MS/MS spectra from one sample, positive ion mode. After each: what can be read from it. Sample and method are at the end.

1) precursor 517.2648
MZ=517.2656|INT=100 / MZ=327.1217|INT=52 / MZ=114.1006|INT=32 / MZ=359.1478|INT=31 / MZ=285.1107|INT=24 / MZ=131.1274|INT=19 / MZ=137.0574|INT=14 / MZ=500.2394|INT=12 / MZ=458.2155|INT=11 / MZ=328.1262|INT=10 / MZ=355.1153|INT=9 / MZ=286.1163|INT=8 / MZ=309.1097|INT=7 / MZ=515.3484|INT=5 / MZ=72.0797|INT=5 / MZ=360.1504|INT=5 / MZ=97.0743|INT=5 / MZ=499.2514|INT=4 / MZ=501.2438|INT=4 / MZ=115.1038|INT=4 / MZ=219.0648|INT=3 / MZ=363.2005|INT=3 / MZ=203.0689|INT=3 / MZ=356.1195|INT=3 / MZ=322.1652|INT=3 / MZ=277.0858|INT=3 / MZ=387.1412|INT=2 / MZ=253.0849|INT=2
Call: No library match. Ranked ion formulas (unconfirmed): C23H41N4O7S+ 0.20. Fragments with one fitting formula: 131.1274 C5H15N4+, 114.1006 C5H12N3+, 97.0743 C5H9N2+, 72.0797 C4H10N+. Eluted at 3.8 min.

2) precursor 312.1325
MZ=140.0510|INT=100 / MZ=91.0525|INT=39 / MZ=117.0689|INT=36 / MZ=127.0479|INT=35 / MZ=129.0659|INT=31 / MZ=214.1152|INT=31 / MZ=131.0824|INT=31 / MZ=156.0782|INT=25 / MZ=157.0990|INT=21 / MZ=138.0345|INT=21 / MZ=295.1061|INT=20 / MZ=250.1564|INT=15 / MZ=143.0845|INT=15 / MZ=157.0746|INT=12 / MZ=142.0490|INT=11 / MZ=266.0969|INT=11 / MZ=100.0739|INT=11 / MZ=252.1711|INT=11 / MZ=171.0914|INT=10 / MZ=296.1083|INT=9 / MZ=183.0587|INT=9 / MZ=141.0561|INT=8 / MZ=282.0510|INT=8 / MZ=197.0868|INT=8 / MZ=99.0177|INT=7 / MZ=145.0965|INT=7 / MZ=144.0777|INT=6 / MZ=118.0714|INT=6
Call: Best ion formula, uncertain: C17H18N3O3+. Eluted at 4.0 min.

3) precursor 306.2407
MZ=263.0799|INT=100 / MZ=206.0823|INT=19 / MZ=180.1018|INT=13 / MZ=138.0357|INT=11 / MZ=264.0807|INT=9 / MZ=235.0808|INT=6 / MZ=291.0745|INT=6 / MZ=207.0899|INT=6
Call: Best ion formula, uncertain: C19H32NO2+. Some main peaks are unassigned, so the spectrum may be mixed. Eluted at 4.0 min.

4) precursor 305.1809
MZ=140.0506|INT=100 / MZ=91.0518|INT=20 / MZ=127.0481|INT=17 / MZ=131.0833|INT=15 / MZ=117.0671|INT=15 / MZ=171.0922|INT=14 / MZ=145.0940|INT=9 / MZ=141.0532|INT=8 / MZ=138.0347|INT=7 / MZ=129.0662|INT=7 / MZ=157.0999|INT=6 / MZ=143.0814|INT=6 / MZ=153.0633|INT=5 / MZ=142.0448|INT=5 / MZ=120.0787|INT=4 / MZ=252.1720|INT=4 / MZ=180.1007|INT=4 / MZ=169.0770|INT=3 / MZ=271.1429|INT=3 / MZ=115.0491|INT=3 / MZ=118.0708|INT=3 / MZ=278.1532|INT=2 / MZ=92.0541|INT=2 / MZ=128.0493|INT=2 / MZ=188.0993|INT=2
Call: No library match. Formula: undetermined. Fragments with one fitting formula: 127.0481 C5H7N2O2+. Eluted at 4.1 min.

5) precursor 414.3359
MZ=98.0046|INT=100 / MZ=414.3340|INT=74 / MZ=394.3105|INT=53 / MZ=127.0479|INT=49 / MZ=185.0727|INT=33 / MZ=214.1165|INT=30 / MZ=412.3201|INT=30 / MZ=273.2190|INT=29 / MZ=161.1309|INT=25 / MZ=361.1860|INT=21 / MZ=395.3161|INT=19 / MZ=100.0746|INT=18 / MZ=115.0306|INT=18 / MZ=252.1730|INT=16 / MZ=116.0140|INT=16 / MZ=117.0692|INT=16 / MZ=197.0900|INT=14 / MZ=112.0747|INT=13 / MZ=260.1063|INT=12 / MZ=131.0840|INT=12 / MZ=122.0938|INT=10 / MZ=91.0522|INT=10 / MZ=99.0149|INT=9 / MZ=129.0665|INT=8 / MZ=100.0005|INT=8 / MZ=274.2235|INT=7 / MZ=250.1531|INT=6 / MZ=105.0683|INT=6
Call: Ion formula C27H44NO2+; adduct and structure open. This scan alone may not settle the call. Eluted at 4.5 min.

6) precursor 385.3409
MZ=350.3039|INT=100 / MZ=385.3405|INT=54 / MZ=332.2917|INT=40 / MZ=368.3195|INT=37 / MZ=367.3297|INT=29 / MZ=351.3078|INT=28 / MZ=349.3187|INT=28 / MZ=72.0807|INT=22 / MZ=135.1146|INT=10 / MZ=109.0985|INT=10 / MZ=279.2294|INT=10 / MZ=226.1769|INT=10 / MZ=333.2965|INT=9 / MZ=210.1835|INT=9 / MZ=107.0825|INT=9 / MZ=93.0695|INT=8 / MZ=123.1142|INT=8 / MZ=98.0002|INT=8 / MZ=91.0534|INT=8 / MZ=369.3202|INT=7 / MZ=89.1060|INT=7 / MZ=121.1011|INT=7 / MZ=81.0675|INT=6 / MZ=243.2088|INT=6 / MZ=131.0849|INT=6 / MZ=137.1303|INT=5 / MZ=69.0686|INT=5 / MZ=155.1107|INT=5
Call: Ion C22H45N2O3+, likely [M+H]+ of C22H44N2O3; structure open. Eluted at 4.6 min.

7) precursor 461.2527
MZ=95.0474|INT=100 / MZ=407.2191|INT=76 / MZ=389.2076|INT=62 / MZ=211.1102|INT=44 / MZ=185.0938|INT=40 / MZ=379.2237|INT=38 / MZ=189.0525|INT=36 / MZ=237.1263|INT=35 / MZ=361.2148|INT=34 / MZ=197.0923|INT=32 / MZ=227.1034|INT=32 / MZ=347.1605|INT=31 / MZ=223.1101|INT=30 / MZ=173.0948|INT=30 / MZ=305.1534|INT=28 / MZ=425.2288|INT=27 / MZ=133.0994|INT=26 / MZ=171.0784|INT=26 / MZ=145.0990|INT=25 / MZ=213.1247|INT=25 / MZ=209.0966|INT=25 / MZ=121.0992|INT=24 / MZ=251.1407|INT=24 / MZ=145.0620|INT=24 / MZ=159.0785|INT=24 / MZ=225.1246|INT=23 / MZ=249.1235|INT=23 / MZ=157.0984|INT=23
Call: Ion C26H37O7+, likely [M+H]+ of C26H36O7; structure open. Eluted at 4.7 min.
Ranked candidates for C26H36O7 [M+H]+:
  Tridesacetoxykhivorin, CC1(C)C(O)CC(O)C2(C)C1CC(O)C1(C)C2CCC2(C)C(c3ccoc3)OC(=O)C3OC321, p=0.15
  CC1(C)C(O)CC(O)C2(C)C1CC(=O)C1(C)C2CCC2(C)C(c3ccoc3)OC(=O)CC21O, p=0.05
  not listed, p=0.80
Peak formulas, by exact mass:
  95.0474 = C6H7O+
  121.0992 = C9H13+
  133.0994 = C10H13+
  145.0990 = C11H13+
  157.0984 = C12H13+
  159.0785 = C11H11O+
  171.0784 = C12H11O+
  173.0948 = C12H13O+
  185.0938 = C13H13O+
  189.0525 = C11H9O3+
  211.1102 = C15H15O+
  213.1247 = C15H17O+
  223.1101 = C16H15O+
  225.1246 = C16H17O+
  227.1034 = C15H15O2+
  237.1263 = C17H17O+
  249.1235 = C18H17O+
  251.1407 = C18H19O+
  347.1605 = C23H23O3+
  379.2237 = C25H31O3+ loss of CH6O4
  389.2076 = C26H29O3+ loss of H8O4
  407.2191 = C26H31O4+ loss of 3 H2O
  425.2288 = C26H33O5+ loss of 2 H2O

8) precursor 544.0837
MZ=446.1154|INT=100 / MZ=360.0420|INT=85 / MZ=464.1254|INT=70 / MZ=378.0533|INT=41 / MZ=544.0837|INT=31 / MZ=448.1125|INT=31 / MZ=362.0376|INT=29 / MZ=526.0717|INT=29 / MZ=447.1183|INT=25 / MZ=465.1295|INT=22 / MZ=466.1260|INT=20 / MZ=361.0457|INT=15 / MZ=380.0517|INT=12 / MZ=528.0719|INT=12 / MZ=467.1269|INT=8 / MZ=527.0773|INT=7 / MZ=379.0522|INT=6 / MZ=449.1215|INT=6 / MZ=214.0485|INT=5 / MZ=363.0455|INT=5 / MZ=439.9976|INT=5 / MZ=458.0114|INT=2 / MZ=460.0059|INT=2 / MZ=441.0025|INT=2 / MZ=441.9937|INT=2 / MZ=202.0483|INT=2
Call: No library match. Ranked ion formulas (unconfirmed): C16H28NNaO14PS+ 0.28. Losses from the precursor: H2O to 526.0717, SO3 to 464.1254. Eluted at 4.8 min.

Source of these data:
Source: Homo sapiens
Mass spectrometer: maXis
Study design: Fecal samples from people with HIV who use opioids and methamphetamine were profiled by untargeted metabolomics. Each sample was run with and without a buffer, alongside blanks and standard mixes. The design mainly compares the two preparations.
Preparation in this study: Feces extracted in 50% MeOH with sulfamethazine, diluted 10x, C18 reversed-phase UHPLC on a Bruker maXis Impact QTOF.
Method: C18 RP-UHPLC, Bruker maXis Impact
Clinical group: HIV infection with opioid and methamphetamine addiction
Extract: 50% methanol
Treatment: no buffer
Material: feces
Title: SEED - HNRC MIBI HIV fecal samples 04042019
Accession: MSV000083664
